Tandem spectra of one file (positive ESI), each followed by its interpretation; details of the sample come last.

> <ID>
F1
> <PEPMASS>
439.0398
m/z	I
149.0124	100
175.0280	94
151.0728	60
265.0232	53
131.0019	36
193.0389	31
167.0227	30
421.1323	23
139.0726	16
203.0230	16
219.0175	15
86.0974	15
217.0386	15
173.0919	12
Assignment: By mass alone: 173.0919 C7H13N2O3+, 86.0974 C5H12N+. Commonly read as 86.0974 (leucine or isoleucine immonium), though other structures fit. tR 1.6 min.

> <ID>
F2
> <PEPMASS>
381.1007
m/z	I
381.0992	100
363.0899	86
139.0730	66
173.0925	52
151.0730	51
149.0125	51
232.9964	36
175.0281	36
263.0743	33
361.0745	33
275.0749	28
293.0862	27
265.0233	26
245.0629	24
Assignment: By mass alone: 173.0925 C7H13N2O3+. tR 1.5 min.

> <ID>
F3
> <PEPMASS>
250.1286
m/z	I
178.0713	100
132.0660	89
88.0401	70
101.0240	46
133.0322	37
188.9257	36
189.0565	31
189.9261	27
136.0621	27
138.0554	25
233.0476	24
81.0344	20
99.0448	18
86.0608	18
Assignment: C10H20NO6+; most likely C10H19NO6 as [M+H]+. No structure assigned. A better scan would help confirm this. (p = 0.87). tR 1.5 min.
Ranked candidates for C10H19NO6 [M+H]+: O=C(O)C1CCCN1CC(O)C(O)C(O)CO (0.22); other (0.78)
Annotated peaks: 178.0713 C6H12NO5+; 138.0554 C7H8NO2+; 132.0660 C5H10NO3+; 101.0240 C4H5O3+; 99.0448 C5H7O2+; 88.0401 C3H6NO2+; 86.0608 C4H8NO+; 81.0344 C5H5O+

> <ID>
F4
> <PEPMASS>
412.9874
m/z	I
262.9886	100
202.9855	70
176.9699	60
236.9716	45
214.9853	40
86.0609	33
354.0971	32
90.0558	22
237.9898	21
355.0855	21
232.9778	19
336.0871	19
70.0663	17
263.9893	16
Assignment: By mass alone: 90.0558 C3H8NO2+, 86.0609 C4H8NO+. tR 1.6 min.

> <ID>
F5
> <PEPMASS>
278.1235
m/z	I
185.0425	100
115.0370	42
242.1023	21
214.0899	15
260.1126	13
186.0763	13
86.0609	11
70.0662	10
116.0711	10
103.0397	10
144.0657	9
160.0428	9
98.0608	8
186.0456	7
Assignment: Neutral losses: 2 H2O to 242.1023. By mass alone: 144.0657 C6H10NO3+, 116.0711 C5H10NO2+, 103.0397 C4H7O3+, 98.0608 C5H8NO+, 86.0609 C4H8NO+. tR 1.6 min.

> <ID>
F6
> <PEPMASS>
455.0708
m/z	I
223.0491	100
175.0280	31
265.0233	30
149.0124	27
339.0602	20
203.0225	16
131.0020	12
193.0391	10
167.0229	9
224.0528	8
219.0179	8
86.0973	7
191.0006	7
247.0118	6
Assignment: By mass alone: 86.0973 C5H12N+. tR 1.5 min.

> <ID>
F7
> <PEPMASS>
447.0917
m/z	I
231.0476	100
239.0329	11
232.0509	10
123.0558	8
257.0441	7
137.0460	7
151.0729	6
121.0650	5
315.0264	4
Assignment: By mass alone: 137.0460 C5H5N4O+, 123.0558 C6H7N2O+. tR 1.5 min.

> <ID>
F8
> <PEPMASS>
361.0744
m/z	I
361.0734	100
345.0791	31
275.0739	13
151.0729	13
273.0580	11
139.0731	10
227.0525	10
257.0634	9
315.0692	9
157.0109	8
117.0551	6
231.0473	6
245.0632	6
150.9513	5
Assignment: Neutral losses: CH2O2 to 315.0692. By mass alone: 117.0551 C5H9O3+. tR 1.6 min.

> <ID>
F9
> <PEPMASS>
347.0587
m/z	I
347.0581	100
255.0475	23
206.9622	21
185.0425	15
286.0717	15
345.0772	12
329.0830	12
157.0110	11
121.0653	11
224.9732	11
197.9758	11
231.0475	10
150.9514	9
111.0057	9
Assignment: The ion is C11H16NaO11+. A better scan would help confirm this. tR 1.5 min.

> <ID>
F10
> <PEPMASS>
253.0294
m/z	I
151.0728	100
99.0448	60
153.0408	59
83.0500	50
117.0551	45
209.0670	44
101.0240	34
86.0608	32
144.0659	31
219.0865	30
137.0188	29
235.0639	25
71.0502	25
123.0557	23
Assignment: By mass alone: 123.0557 C6H7N2O+, 101.0240 C4H5O3+, 99.0448 C5H7O2+, 83.0500 C5H7O+. tR 1.5 min.

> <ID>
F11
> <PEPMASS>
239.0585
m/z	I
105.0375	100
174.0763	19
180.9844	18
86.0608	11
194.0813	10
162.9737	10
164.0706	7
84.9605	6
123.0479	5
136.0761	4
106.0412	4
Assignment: By mass alone: 86.0608 C4H8NO+. Ranked ion formulas (unconfirmed): C9H11N4O2S+ 0.09. tR 1.6 min.

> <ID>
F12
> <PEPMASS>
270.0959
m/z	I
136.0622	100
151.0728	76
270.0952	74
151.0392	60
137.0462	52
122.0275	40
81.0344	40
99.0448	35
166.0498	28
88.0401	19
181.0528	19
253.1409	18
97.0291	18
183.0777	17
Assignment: By mass alone: 137.0462 C5H5N4O+, 136.0622 C5H6N5+, 99.0448 C5H7O2+, 97.0291 C5H5O2+, 88.0401 C3H6NO2+, 81.0344 C5H5O+. Commonly read as 136.0622 (protonated adenine), though other structures fit. tR 1.6 min.

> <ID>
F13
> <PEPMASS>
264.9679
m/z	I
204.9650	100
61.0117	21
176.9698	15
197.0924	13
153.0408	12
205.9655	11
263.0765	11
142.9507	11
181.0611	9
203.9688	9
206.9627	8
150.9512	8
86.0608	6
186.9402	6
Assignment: Unknown. tR 1.5 min.

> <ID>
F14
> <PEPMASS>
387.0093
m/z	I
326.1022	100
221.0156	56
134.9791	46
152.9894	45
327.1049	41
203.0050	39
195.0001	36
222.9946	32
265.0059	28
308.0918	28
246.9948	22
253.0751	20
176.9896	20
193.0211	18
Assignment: No confident match or formula. tR 1.6 min.

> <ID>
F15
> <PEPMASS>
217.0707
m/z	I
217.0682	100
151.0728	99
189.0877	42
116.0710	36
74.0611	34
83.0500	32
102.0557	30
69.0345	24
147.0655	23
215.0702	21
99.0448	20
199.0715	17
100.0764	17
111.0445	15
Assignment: By mass alone: 111.0445 C6H7O2+, 99.0448 C5H7O2+, 83.0500 C5H7O+. tR 1.5 min.

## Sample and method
Organism or sample type: Fusarium fujikuroi
Mass spectrometer: Q Exactive
Sample metadata: medium: high-nitrogen ICI medium (60 mM NH4NO3); material: culture extract; treatment: conditioned medium of R. solanacearum GMI1000 (ralsolamycin producer)
Project: Fusarium
